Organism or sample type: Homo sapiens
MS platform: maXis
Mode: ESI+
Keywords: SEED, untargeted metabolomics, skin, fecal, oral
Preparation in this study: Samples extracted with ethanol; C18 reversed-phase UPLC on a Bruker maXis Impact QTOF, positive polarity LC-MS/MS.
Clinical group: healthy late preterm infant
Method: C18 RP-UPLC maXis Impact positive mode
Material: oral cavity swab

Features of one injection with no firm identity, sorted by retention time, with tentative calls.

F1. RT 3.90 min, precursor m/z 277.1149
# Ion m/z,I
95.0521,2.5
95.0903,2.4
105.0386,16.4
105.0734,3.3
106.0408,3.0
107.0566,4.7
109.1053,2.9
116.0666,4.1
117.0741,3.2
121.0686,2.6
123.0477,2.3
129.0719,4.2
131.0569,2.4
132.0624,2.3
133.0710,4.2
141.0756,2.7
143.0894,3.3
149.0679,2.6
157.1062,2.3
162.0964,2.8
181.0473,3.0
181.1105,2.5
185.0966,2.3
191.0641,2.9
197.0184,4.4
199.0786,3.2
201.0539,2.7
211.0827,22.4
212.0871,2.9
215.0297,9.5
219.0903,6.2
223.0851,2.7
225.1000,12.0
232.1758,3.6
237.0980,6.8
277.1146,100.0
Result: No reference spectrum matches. No confident formula. Losses from the precursor: 3 H2O to 223.0851, C6H10O4 to 131.0569.

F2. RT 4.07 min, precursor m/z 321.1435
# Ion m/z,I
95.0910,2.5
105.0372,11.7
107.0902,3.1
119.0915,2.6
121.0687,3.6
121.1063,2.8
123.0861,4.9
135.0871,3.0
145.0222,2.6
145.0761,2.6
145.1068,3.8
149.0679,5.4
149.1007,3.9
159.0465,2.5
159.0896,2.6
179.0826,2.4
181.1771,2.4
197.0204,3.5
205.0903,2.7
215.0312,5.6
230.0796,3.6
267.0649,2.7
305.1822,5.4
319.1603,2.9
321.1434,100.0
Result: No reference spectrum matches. No confident formula. Losses from the precursor: C3H9NO2 to 230.0796, C6H10O5 to 159.0896.

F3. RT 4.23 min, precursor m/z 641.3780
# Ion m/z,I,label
149.0654,4.3,
170.0553,3.1,
177.1080,4.0,
181.0586,3.6,C6H10N2NaO3+
184.1630,3.1,
247.0966,2.3,
253.1183,18.5,
254.1181,6.2,
255.1167,4.4,
265.1046,4.3,
267.0620,2.4,
285.0800,2.1,
313.1113,2.2,
315.1262,2.0,
323.1935,3.2,
324.1928,3.6,
325.1308,2.0,
325.2139,2.1,
331.1501,1.8,
337.1178,5.4,
349.1737,3.5,
351.2242,1.9,C17H32N2NaO4+
365.1497,4.0,C19H22N2NaO4+
365.2083,2.0,
367.1241,2.1,
383.1787,2.2,
421.1732,4.5,
431.2314,2.1,
433.2406,2.0,C26H34NaO4+
435.1875,3.5,
467.2449,2.8,
469.2592,3.4,
471.2020,1.8,C24H32NaO8+ (C10H22N2 lost)
638.4084,2.0,
639.4033,3.6,
641.3794,100.0,C34H54N2NaO8+ (precursor)
Result: Ion formula probably C34H54N2NaO8+. Another ion of the same compound would help confirm this.

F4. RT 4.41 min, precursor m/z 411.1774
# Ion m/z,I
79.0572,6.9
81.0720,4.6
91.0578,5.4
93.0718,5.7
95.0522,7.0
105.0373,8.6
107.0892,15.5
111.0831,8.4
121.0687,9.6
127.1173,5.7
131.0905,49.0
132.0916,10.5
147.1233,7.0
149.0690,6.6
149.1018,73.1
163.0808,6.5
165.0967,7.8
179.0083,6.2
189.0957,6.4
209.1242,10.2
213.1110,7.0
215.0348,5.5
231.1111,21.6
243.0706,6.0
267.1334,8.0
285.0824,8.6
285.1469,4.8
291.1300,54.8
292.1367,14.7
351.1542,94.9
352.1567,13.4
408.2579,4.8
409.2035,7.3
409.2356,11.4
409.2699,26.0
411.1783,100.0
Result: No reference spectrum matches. No confident formula. Losses from the precursor: C2H4O2 to 351.1542, C6H12O6 to 231.1111. Low-mass fragments fit 93.0718 C7H9+.

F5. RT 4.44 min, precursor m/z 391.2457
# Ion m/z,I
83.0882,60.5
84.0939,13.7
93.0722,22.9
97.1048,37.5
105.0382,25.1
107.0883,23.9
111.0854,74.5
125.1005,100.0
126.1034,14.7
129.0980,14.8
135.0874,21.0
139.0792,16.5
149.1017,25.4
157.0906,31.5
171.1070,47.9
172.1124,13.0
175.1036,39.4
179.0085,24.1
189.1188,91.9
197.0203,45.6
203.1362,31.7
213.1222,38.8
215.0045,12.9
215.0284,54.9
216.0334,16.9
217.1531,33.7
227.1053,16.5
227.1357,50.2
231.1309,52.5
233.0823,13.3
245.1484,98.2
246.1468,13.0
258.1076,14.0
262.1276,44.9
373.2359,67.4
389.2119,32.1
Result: Ion formula probably C21H36NaO5+. Another ion of the same compound would help confirm this. Much of the strong signal is not assigned to this ion.

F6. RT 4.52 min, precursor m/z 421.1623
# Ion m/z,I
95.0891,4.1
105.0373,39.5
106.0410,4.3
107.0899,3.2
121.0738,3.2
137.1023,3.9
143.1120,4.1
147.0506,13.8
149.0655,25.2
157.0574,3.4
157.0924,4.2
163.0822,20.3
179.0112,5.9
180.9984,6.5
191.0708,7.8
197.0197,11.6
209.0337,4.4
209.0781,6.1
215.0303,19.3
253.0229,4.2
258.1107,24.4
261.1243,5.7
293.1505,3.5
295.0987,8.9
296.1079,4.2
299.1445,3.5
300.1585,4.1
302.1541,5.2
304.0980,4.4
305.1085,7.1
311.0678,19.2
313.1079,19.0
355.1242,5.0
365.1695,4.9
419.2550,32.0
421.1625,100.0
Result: Ion formula probably C23H26NaO6+. Another ion of the same compound would help confirm this.

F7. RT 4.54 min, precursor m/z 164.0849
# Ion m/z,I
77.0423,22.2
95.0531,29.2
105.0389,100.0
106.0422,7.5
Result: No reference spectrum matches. Tentative formulas, best first: C5H14N3OS+, score 0.43.

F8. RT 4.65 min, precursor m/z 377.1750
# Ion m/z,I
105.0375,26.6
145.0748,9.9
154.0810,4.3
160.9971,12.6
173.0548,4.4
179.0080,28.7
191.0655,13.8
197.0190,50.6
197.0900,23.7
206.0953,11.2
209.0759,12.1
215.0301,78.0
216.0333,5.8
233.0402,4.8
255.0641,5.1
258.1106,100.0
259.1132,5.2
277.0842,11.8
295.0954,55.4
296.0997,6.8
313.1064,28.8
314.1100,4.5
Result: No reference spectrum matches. Tentative formulas, best first: C16H29N2O6S+, score 0.14.

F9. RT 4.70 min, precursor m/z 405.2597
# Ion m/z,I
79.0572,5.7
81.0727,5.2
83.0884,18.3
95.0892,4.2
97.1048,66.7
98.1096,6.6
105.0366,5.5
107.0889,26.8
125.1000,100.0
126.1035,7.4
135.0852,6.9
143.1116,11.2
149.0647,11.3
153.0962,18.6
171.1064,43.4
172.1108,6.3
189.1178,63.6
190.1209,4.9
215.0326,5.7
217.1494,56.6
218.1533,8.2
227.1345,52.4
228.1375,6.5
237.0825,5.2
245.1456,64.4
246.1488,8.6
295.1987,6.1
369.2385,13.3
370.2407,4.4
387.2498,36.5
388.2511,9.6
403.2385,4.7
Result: Ion formula probably C24H37O5+. A better scan would help confirm this. Much of the strong signal is not assigned to this ion.

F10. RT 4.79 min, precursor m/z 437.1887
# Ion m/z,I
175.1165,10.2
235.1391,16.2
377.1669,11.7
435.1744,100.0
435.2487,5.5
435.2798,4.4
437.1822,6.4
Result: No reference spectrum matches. Tentative formulas, best first: C25H29N2O3S+, score 0.09. Losses from the precursor: C2H4O2 to 377.1669.

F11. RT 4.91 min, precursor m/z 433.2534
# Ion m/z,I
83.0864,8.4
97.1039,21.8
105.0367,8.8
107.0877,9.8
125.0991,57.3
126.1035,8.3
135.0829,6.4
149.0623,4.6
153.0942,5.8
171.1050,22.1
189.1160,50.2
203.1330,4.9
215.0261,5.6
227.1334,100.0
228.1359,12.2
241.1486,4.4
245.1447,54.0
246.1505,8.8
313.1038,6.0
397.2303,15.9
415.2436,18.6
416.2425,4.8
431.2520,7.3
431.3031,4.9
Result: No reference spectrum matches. No confident formula. Losses from the precursor: H2O to 415.2436, 2 H2O to 397.2303. Low-mass fragments fit 83.0864 C6H11+.

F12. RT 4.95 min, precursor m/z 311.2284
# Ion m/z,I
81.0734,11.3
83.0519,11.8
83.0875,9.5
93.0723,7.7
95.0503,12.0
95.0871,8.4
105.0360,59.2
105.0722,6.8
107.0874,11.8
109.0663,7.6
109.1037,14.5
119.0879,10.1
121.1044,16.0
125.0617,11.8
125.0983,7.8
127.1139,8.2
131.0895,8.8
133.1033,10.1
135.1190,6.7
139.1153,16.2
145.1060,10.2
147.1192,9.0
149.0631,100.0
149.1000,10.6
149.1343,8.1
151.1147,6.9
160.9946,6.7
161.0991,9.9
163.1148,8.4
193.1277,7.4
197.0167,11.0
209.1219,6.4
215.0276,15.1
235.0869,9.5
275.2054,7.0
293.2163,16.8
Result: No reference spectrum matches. No confident formula. Losses from the precursor: H2O to 293.2163. Low-mass fragments fit 149.1343 C11H17+, 107.0874 C8H11+, 95.0871 C7H11+, 83.0875 C6H11+.

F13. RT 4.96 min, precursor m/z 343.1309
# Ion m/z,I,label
81.0712,5.4,C6H9+
93.0716,4.5,C7H9+
105.0364,100.0,C4H9OS+
106.0405,8.0,
123.0837,4.3,
149.0654,6.3,
156.0850,29.0,C8H14NS+ (C5H10NNaO5 lost)
157.0900,5.5,
163.0794,94.4,C7H15O2S+ (C6H9N2NaO3 lost)
164.0837,6.1,
179.0057,4.7,
204.0489,8.8,C11H10NOS+ (C2H14NNaO4 lost)
211.0784,6.1,
215.0280,8.2,
217.0795,4.7,
247.0963,6.6,
343.1313,11.5,C13H24N2NaO5S+ (precursor)
Result: Ion formula probably C13H24N2NaO5S+. This spectrum alone may not be enough to confirm it.

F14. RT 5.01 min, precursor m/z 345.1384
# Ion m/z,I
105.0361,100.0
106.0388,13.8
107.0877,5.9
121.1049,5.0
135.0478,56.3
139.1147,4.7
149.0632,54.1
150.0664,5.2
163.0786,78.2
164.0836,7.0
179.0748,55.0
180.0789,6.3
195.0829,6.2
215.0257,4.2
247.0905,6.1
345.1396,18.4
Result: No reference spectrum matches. Tentative formulas, best first: C17H21N4O2S+, score 0.49.

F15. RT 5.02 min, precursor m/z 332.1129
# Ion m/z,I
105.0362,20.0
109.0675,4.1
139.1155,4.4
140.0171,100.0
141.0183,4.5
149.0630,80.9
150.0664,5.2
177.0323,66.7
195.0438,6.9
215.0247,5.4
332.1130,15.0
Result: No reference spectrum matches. Tentative formulas, best first: C14H22NO6S+, score 0.12.

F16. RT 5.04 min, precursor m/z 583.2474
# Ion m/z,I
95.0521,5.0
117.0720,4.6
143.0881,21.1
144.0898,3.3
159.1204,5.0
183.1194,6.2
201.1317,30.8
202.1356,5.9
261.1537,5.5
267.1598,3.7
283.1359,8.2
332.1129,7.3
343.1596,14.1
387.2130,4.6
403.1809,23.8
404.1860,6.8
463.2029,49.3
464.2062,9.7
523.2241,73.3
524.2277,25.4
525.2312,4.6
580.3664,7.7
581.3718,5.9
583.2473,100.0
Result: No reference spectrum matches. No confident formula. Losses from the precursor: C2H4O2 to 523.2241, C6H12O6 to 403.1809.
